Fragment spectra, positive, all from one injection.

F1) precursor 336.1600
56.0499	15.6 C3H6N+
70.0654	21.9 C4H8N+
72.0810	31.3 C4H10N+
74.0239	30.6 C2H4NO2+
74.0602	12.9 C3H8NO+
75.0265	17.5 C3H7S+
81.0336	53.3 C5H5O+
86.0965	73.4 C5H12N+
104.0529	13.2 C4H10NS+
120.0809	51.1 C8H10N+
136.0759	19.2 C8H10NO+
143.1179	41.7 C7H15N2O+ loss of C6H11NO4S
150.0583	12.9 C5H12NO2S+ loss of C8H14N2O3
166.0533	100.0 C5H12NO3S+ loss of C8H14N2O2
187.1443	19.3 C9H19N2O2+ loss of C4H7NO3S
188.1479	29.1 C10H22NS+ loss of C3H4N2O5
281.1490	16.0
336.1641	27.9
Result: Tentative composition C13H26N3O5S+. This spectrum alone may not be enough to confirm it. Confidence 0.67. Observed at 0.6 min.

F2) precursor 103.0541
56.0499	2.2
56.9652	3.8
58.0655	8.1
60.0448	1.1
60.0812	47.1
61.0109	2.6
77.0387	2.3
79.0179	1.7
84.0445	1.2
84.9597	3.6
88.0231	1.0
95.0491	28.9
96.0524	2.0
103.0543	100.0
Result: Tentative composition C8H7+. This spectrum alone may not be enough to confirm it. Observed at 0.6 min.

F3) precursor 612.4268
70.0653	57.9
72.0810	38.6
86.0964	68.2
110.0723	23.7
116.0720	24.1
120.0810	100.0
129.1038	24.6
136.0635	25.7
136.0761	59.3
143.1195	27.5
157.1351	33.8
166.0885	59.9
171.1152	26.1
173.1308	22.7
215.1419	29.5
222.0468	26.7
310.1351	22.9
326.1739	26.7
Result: By mass alone: 120.0810 C8H10N+, 86.0964 C5H12N+, 72.0810 C4H10N+, 70.0653 C4H8N+. Formula: undetermined. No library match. Observed at 0.6 min.

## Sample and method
Sample origin: Mus musculus
Instrument: Q Exactive
Genotype: Ldlr knockout
Method: RPLC positive mode Q Exactive
Material: feces
Time: age 16 weeks
Health: healthy
Medium: high-fat diet
Treatment: air (control)
Study: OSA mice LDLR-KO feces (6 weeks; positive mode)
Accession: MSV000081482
